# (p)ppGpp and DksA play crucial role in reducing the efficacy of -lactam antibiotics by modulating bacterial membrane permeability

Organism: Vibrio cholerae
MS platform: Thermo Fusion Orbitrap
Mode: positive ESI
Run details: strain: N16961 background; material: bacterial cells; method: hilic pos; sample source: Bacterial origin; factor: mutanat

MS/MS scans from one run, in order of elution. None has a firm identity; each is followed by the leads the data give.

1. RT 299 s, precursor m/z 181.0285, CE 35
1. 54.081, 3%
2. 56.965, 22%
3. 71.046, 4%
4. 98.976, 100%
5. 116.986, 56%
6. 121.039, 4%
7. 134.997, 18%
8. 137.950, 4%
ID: Reads as inorganic or metal-containing ion.

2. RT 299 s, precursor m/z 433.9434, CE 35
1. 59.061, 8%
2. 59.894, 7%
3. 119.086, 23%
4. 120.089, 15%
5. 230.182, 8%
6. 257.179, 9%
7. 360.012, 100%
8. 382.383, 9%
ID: Unknown.

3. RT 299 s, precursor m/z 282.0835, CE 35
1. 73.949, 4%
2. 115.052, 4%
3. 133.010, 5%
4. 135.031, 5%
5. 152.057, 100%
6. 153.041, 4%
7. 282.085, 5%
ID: Likely formula C10H11N5O5 ([M+H]+, ion C10H12N5O5+).
Candidates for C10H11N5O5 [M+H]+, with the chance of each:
  N=C1N=C2C(=NCN2C(C=O)OC(C=O)CO)C(=O)N1, p=10%
  Nc1nc2c(ncn2C2OC(C=O)C(O)C2O)c(=O)[nH]1, p=8%
  none of these, p=82%
Fragment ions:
  m/z 135.031 C5H3N4O+
  m/z 152.057 C5H6N5O+
  m/z 153.041 C5H5N4O2+
  m/z 282.085 precursor

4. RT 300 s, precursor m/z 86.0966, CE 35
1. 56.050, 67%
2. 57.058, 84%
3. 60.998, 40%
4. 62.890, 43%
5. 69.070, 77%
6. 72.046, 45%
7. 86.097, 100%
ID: Likely formula C5H11N ([M+H]+, ion C5H12N+).
Fragment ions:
  m/z 56.050 C3H6N+
  m/z 69.070 C5H9+
  m/z 86.097 precursor

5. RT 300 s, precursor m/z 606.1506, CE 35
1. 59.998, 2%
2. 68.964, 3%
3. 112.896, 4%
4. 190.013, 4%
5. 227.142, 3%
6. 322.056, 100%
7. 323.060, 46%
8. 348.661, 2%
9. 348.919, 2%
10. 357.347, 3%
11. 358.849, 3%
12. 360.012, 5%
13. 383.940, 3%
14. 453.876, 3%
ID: No confident match or formula.

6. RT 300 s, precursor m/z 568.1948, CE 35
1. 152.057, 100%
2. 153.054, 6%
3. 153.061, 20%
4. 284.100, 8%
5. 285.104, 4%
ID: The ion is C20H27N10O10+. The selected precursor is its M+1 isotope peak.

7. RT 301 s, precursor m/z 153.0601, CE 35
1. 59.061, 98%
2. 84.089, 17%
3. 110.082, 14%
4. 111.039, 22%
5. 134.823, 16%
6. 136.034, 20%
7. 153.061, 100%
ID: The ion is C5H6N5O+. The selected precursor is its M+1 isotope peak.

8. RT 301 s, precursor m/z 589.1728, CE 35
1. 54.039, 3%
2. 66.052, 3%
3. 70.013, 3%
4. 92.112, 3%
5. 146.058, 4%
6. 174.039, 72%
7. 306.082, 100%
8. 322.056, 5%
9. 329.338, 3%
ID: Best ion formula, uncertain: C20H26N10NaO10+.
Fragment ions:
  m/z 174.039 C5H5N5NaO+

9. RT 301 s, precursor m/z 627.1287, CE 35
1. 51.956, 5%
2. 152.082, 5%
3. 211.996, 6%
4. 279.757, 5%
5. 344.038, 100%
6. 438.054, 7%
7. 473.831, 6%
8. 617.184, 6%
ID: Best ion formula, uncertain: C20H25KN10NaO10+. This ion alone may not settle the call.

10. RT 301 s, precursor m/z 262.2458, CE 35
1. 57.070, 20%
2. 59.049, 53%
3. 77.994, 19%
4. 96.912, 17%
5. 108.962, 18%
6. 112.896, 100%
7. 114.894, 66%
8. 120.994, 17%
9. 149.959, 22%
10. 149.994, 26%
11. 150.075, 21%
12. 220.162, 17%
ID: The ion is C15H33O3+. The selected precursor is its M+1 isotope peak.

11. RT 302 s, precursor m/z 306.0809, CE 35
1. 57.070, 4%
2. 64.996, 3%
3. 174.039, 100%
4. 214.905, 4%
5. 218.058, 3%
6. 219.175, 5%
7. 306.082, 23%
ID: [M+Na]+ of C10H13N5O5; a weak lead is Guanosine, Nc1nc2c(ncn2C2OC(CO)C(O)C2O)c(=O)[nH]1 or something close to it.
Candidates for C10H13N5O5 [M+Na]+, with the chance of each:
  Guanosine, Nc1nc2c(ncn2C2OC(CO)C(O)C2O)c(=O)[nH]1, p=24%
  9-pentofuranosyl-9H-purin-6-amine 1-oxide, N=c1c2ncn(C3OC(CO)C(O)C3O)c2ncn1O, p=3%
  none of these, p=73%
Fragment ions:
  m/z 174.039 C5H5N5NaO+
  m/z 306.082 precursor

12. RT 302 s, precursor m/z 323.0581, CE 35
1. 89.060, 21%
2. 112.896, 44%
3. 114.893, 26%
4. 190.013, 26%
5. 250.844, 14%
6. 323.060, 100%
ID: Reads as inorganic or metal-containing ion. A better scan would help confirm this.

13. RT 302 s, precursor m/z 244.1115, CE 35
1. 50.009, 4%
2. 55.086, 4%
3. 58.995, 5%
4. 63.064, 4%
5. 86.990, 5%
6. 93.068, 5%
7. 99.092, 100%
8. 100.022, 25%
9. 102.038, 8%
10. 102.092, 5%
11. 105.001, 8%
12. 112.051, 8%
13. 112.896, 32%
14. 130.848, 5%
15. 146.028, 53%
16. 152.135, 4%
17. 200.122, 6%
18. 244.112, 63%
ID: Best ion formula, uncertain: C10H18N3O2S+.
Fragment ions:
  m/z 58.995 C2H3S+
  m/z 86.990 C3H3OS+
  m/z 99.092 C5H11N2+
  m/z 100.022 C4H6NS+
  m/z 102.038 C4H8NS+
  m/z 102.092 C5H12NO+
  m/z 105.001 C3H5O2S+
  m/z 112.051 C4H6N3O+
  m/z 146.028 C5H8NO2S+
  m/z 200.122 C9H18N3S+
  m/z 244.112 precursor

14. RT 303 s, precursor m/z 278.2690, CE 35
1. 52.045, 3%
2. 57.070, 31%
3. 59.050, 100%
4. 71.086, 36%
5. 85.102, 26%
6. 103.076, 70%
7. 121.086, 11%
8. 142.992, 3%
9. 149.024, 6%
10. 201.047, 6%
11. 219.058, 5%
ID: [M+NH4]+ of C15H32O3; a weak lead is 1-[2-(2-methoxyethoxy)ethoxy]decane, CCCCCCCCCCOCCOCCOC or something close to it.
Candidates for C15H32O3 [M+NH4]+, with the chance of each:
  1-[2-(2-methoxyethoxy)ethoxy]decane, CCCCCCCCCCOCCOCCOC, p=52%
  2-(1-decoxypropan-2-yloxy)ethanol, CCCCCCCCCCOCC(C)OCCO, p=4%
  none of these, p=44%
Fragment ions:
  m/z 57.070 C4H9+
  m/z 59.050 C3H7O+
  m/z 71.086 C5H11+
  m/z 85.102 C6H13+
  m/z 103.076 C5H11O2+
  m/z 121.086 C5H13O3+

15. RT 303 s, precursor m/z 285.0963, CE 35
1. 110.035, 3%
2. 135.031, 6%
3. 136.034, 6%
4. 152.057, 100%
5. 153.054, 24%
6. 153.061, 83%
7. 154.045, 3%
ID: Unassigned. The spectrum may be mixed.
